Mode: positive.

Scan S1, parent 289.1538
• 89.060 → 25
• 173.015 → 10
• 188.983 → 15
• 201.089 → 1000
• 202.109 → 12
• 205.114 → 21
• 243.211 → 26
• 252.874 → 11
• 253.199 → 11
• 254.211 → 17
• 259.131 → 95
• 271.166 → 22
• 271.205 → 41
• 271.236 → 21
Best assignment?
The ion is C12H27NaO4P+. This ion alone may not settle the call. Much of the strong signal is not assigned to this ion. It comes off at 1242 s.

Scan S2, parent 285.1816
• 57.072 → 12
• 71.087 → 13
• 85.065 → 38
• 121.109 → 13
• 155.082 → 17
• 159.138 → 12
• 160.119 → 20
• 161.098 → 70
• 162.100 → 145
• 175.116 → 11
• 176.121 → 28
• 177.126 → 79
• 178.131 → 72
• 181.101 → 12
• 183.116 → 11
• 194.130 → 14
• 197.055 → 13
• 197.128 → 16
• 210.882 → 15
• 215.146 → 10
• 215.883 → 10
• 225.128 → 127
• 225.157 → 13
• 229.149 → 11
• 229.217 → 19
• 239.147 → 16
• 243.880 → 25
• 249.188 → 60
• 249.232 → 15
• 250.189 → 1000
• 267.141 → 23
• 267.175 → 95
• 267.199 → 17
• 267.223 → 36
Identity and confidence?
Best ion formula, uncertain: C12H30O5P+. This ion alone may not settle the call. Much of the strong signal is not assigned to this ion. It comes off at 1243 s.

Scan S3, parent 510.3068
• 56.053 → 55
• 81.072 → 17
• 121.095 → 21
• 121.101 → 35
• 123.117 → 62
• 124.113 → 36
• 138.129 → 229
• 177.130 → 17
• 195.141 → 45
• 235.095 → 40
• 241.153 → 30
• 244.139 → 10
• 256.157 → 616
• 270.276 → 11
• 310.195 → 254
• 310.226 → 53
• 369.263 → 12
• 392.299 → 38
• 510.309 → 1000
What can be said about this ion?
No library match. No confident formula. Small ions: 138.129 C9H16N+, 124.113 C8H14N+. It comes off at 1245 s.

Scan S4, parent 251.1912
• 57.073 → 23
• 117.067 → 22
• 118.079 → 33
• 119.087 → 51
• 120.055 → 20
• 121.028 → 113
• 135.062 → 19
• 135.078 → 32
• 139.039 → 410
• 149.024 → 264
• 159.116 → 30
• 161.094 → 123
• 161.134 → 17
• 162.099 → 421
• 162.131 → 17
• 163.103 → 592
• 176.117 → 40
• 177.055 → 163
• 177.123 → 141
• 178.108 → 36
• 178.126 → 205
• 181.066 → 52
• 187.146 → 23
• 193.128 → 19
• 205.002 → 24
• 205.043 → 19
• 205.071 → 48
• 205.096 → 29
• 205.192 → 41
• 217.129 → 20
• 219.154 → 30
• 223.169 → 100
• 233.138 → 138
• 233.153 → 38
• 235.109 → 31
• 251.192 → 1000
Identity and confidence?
Best ion formula, uncertain: C16H25O2+. The selected precursor is its M+2 isotope peak. It comes off at 1246 s.

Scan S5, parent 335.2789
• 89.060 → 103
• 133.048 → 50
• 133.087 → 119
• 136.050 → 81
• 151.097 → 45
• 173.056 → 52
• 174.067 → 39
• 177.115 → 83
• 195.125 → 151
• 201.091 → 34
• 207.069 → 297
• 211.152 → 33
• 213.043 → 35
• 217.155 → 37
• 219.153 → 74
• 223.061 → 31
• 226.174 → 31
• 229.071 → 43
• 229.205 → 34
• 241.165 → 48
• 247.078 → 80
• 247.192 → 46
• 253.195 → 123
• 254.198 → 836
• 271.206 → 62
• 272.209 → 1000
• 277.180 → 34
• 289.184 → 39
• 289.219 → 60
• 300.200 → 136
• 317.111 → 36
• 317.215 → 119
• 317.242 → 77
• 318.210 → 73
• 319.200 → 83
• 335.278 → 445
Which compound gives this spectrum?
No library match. No confident formula. Small ions: 89.060 C4H9O2+. It comes off at 1252 s.

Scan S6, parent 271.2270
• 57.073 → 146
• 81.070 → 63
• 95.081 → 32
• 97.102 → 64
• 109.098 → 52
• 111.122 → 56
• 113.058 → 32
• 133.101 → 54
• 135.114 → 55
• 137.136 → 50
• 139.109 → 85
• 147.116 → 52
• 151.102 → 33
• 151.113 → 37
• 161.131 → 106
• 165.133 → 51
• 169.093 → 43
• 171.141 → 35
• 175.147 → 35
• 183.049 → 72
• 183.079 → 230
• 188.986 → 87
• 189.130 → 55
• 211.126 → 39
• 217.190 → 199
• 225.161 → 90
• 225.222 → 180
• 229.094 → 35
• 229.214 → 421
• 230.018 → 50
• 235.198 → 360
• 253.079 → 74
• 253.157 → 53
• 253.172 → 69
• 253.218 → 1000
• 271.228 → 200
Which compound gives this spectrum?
Ion C16H31O3+, likely [M+H]+ of C16H30O3; structure open. It comes off at 1266 s.

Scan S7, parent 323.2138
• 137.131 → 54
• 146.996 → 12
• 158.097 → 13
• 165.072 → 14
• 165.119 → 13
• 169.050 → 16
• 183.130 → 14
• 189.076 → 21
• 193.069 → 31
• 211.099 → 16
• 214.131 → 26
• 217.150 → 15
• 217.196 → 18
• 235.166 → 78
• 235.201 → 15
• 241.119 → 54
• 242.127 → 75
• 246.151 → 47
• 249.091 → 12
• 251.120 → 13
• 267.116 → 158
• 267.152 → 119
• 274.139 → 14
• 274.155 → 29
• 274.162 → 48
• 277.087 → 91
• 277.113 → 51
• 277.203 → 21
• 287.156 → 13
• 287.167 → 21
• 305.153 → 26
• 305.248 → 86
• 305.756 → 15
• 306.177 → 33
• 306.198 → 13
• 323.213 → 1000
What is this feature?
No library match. No confident formula. Mass differences fit C4H8 to 267.152. Small ions: 158.097 C11H12N+. It comes off at 1273 s.

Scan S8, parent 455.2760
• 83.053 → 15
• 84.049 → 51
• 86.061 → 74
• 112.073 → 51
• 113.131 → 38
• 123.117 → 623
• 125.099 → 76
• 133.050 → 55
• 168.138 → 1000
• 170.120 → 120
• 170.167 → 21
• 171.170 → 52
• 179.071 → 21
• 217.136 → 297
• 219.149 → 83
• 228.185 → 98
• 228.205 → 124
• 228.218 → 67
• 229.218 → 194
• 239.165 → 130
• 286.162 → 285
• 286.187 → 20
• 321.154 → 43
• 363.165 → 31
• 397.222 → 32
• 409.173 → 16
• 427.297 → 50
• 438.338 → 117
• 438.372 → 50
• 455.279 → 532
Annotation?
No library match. No confident formula. Small ions: 123.117 C9H15+, 86.061 C4H8NO+. It comes off at 1276 s.

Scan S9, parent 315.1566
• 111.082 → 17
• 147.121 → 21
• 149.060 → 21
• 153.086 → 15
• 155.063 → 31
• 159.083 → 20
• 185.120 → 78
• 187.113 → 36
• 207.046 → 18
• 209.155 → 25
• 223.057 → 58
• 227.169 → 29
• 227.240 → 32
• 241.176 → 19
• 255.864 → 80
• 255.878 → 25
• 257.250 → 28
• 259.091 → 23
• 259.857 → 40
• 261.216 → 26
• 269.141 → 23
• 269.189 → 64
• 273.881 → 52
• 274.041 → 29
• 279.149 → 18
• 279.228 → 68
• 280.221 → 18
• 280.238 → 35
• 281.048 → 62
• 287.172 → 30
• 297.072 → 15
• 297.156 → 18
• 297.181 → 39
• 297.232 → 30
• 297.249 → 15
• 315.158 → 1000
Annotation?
Best ion formula, uncertain: C17H24NaO4+. This ion alone may not settle the call. It comes off at 1280 s.

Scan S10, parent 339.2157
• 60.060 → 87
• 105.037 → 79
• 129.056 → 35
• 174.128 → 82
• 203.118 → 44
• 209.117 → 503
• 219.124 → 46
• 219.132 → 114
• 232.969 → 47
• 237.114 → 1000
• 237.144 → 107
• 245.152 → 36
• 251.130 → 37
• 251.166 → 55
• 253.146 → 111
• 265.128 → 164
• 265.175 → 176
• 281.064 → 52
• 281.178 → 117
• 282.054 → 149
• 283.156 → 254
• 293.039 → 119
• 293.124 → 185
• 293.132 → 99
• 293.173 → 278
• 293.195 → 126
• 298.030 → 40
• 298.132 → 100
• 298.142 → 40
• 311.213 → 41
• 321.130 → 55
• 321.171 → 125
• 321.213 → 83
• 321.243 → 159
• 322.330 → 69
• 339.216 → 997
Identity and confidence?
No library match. Candidate ion formulas, none certain: C19H31O5+ (score 0.16, explains 34%). Mass differences fit C2H6O to 293.173, C4H8 to 283.156. It comes off at 1281 s.

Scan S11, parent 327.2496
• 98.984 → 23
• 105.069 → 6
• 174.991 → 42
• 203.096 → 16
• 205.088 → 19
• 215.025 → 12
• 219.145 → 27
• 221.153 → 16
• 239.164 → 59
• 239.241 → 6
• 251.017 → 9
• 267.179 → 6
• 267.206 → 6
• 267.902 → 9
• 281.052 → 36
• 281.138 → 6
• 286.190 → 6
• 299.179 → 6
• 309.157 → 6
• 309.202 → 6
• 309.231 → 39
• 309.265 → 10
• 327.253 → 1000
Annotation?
Best ion formula, uncertain: C17H36NaO4+. This ion alone may not settle the call. It comes off at 1286 s.

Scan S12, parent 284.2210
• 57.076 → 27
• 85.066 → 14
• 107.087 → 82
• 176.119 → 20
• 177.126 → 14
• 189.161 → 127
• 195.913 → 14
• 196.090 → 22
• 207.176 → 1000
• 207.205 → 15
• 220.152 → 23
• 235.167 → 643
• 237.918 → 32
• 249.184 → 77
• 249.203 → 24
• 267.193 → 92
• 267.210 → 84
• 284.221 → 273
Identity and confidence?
Best ion formula, uncertain: C16H30NO3+. This scan alone may not settle the call. (p = 0.88). It comes off at 1288 s.
Assigned peaks: 284.221: precursor; 249.184: C16H25O2+ (H2O + NH3 lost); 207.176: C14H23O+ (C2H7NO2 lost); 107.087: C8H11+

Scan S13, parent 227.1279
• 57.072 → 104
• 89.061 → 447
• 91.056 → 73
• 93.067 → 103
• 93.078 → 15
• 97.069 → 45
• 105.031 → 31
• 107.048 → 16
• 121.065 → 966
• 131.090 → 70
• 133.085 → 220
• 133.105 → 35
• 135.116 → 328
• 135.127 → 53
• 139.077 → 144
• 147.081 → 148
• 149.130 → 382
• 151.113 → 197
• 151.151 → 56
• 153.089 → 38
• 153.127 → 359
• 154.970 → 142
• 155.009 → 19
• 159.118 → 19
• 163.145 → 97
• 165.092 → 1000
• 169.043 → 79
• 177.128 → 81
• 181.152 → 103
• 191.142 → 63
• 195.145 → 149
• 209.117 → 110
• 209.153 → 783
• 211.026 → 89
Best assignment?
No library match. No confident formula. Mass differences fit H2O to 209.117, C2H2O3 to 153.127. Small ions: 151.113 C10H15O+, 91.056 C7H7+, 89.061 C4H9O2+. Often a marker: 89.061 (polyethylene glycol unit); isomers are possible. It comes off at 1293 s.

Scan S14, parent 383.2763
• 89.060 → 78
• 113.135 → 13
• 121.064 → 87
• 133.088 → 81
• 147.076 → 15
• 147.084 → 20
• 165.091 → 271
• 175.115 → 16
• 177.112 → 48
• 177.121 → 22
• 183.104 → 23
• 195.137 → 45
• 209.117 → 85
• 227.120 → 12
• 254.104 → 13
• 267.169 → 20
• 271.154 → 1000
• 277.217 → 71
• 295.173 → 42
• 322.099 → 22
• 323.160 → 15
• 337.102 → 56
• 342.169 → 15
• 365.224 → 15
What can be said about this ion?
Likely Triton X-45(n=4), CC(C)(C)CC(C)(C)c1ccc(OCCOCCOCCOCCO)cc1 (C22H38O5, [M+H]+). (p = 0.70). It comes off at 1294 s.
Assigned peaks: 277.217: C18H29O2+ (piece *CCOCCOc1ccc(C(C)(C)CC(C)(C)C)cc1); 271.154: C14H23O5+ (piece *c1ccc(OCCOCCOCCOCCO)cc1); 209.117: C12H17O3+; 165.091: C10H13O2+; 121.064: C8H9O+
Structure candidates for C22H38O5 [M+H]+, most likely first: Triton X-45(n=4), CC(C)(C)CC(C)(C)c1ccc(OCCOCCOCCOCCO)cc1 (0.70); something else (0.30)

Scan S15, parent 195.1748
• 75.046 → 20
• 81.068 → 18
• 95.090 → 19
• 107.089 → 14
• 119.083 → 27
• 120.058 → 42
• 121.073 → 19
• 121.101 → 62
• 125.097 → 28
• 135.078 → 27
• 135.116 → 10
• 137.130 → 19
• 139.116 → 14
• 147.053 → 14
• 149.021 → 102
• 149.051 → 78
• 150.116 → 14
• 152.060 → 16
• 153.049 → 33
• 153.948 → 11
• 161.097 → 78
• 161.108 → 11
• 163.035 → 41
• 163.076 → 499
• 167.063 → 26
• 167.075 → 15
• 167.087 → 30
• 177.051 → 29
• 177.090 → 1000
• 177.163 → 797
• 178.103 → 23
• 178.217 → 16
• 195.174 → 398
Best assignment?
Best ion formula, uncertain: C13H23O+. It comes off at 1297 s.

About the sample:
Instrument: TripleTOF 5600
Study design: Aspergillus sydowii was grown at optimal (1 M) and saturated (5.13 M) NaCl to study the metabolome under hypersaline stress. Culture supernatants were compared with their matching salt media controls without the fungus.
Run type: medium control
Method: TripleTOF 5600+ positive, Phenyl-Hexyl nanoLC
Treatment: 5.13 M NaCl
Material: culture medium
Title: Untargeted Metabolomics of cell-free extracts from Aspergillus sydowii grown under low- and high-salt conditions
